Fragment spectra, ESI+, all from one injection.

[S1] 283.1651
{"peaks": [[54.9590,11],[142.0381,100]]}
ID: Tentative composition C14H23N2O4+. A better scan would help confirm this. Elutes at 3340 s.

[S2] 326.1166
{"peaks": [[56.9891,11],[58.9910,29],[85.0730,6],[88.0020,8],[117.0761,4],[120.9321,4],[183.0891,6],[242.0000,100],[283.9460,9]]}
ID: Tentative composition C14H20N3O4S+. A better scan would help confirm this. Some main peaks are unassigned, so the spectrum may be mixed. Elutes at 3339 s.

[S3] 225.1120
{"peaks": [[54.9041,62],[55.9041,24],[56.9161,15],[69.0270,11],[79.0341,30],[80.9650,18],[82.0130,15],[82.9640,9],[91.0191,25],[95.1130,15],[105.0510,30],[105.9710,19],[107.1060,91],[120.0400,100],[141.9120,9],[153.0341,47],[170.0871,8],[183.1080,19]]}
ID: The ion is C12H17O4+. A better scan would help confirm this. Some main peaks are unassigned, so the spectrum may be mixed. Elutes at 3340 s.

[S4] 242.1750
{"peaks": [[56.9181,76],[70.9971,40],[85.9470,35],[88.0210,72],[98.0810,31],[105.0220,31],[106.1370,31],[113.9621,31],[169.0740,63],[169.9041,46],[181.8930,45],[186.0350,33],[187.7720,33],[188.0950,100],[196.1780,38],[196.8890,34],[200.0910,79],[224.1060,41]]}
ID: Tentative composition C13H24NO3+. Elutes at 3338 s.

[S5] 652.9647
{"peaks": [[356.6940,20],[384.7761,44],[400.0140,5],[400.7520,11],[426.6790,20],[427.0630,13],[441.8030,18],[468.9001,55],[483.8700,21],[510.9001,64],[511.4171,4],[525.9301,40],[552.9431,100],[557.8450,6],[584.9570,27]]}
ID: Likely inorganic or metal-containing ion. Elutes at 3340 s.

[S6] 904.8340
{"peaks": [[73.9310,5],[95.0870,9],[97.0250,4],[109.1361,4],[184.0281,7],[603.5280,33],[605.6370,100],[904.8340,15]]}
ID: Tentative composition C57H110NO6+. Elutes at 3341 s.

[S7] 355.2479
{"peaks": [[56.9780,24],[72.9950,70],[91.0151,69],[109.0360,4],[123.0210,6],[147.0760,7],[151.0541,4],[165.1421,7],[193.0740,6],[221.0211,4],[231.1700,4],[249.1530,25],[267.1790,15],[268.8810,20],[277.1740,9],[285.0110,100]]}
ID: Likely siloxane background ion. A better scan would help confirm this. Elutes at 3340 s.

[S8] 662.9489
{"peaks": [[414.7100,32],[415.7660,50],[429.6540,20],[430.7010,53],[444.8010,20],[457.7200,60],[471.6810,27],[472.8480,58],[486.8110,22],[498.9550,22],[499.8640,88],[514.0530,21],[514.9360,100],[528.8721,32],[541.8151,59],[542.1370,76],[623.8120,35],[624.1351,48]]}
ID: Likely inorganic or metal-containing ion. Elutes at 3339 s.

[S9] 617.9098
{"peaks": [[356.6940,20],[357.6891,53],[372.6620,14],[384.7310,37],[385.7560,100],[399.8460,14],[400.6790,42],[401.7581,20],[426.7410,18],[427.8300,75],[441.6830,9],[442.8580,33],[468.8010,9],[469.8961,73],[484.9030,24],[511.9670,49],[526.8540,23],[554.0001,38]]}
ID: Likely inorganic or metal-containing ion. Elutes at 3339 s.

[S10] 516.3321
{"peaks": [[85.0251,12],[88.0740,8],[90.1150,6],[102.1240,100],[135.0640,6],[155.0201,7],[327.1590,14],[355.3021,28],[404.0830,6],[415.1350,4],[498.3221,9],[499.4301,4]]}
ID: Tentative composition C30H46NO6+. Some main peaks are unassigned, so the spectrum may be mixed. Elutes at 3340 s.

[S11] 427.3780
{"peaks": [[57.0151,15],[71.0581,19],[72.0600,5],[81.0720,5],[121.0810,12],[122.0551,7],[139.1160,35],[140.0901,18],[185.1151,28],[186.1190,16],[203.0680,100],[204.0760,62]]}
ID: Tentative composition C26H51O4+. Some main peaks are unassigned, so the spectrum may be mixed. Elutes at 3341 s.

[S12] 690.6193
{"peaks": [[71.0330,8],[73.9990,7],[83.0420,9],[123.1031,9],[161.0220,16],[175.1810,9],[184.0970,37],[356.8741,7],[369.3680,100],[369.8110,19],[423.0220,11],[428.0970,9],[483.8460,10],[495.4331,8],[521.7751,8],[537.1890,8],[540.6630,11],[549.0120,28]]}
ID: Tentative composition C47H80NO2+. A better scan would help confirm this. Some main peaks are unassigned, so the spectrum may be mixed. Elutes at 3338 s.

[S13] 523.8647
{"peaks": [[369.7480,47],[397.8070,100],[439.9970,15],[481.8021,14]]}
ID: Likely inorganic or metal-containing ion. Elutes at 3338 s.

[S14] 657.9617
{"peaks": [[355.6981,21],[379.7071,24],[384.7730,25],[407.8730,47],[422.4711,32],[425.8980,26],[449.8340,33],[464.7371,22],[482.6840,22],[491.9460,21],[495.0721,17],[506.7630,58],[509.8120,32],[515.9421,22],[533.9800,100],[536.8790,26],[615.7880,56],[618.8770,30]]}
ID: Likely inorganic or metal-containing ion. Elutes at 3341 s.

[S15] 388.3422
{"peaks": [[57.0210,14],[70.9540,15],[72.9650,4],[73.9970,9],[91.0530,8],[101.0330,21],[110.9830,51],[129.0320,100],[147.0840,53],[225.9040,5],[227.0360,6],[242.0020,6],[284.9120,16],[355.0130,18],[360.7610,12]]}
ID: Tentative composition C22H46NO4+. A better scan would help confirm this. Some main peaks are unassigned, so the spectrum may be mixed. Elutes at 3341 s.

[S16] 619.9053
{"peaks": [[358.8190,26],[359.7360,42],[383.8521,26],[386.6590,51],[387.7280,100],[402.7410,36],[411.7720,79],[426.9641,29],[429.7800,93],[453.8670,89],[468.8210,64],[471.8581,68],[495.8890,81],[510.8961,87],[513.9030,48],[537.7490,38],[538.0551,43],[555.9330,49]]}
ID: Likely inorganic or metal-containing ion. Elutes at 3340 s.

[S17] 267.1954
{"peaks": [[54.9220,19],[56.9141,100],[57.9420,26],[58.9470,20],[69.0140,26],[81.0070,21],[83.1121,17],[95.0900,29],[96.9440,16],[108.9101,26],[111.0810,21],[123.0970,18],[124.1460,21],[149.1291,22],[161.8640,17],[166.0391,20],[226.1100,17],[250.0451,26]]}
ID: Tentative composition C16H27O3+. This spectrum alone may not be enough to confirm it. Some main peaks are unassigned, so the spectrum may be mixed. Elutes at 3339 s.

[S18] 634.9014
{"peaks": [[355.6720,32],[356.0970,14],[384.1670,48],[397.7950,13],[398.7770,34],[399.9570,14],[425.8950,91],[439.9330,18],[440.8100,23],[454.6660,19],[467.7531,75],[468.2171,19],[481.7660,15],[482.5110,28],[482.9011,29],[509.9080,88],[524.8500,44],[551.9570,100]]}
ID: Likely inorganic or metal-containing ion. Elutes at 3338 s.

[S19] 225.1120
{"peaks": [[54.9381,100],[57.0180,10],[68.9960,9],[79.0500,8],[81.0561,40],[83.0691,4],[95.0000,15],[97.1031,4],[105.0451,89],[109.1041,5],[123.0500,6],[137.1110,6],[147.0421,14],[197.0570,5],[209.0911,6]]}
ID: The ion is C12H17O4+. A better scan would help confirm this. Elutes at 3339 s.

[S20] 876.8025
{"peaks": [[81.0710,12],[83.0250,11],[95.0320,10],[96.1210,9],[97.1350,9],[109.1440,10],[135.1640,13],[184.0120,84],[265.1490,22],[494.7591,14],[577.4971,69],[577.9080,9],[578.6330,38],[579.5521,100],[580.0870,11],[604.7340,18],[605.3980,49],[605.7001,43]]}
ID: Tentative composition C55H106NO6+. Some main peaks are unassigned, so the spectrum may be mixed. Elutes at 3341 s.

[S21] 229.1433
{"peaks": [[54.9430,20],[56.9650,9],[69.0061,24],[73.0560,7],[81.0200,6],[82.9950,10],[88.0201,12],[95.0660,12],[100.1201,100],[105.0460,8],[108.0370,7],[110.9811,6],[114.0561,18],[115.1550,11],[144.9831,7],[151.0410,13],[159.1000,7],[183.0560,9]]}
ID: The ion is C12H21O4+. This ion alone may not settle the call. Elutes at 3339 s.

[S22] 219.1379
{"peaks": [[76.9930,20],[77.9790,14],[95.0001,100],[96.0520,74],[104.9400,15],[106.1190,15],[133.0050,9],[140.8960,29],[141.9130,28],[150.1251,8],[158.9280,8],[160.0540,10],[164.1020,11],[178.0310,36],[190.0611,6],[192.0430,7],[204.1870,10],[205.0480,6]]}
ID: Tentative composition C14H19O2+. A better scan would help confirm this. Some main peaks are unassigned, so the spectrum may be mixed. Elutes at 3338 s.

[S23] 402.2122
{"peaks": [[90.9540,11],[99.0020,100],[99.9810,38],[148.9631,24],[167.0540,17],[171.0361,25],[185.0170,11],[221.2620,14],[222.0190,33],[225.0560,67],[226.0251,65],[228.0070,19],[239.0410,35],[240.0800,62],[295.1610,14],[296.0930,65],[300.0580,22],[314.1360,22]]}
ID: Likely siloxane background ion. A better scan would help confirm this. Elutes at 3340 s.

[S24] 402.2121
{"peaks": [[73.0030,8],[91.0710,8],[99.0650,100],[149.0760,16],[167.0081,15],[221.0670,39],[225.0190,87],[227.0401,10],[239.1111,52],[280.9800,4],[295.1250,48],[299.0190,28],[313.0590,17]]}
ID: Likely siloxane background ion. A better scan would help confirm this. Elutes at 3339 s.

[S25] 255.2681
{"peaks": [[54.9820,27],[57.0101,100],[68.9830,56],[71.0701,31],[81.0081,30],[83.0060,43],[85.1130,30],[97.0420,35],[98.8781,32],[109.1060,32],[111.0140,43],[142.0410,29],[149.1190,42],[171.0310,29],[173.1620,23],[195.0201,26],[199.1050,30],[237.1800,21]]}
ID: No confident formula. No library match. Elutes at 3341 s.

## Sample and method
Source: Homo sapiens
MS platform: Orbitrap Eclipse
Study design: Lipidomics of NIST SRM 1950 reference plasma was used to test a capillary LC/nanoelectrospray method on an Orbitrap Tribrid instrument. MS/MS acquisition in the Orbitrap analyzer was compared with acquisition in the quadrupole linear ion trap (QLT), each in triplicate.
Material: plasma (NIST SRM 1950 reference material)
Method: MS/MS in quadrupole linear ion trap
Study: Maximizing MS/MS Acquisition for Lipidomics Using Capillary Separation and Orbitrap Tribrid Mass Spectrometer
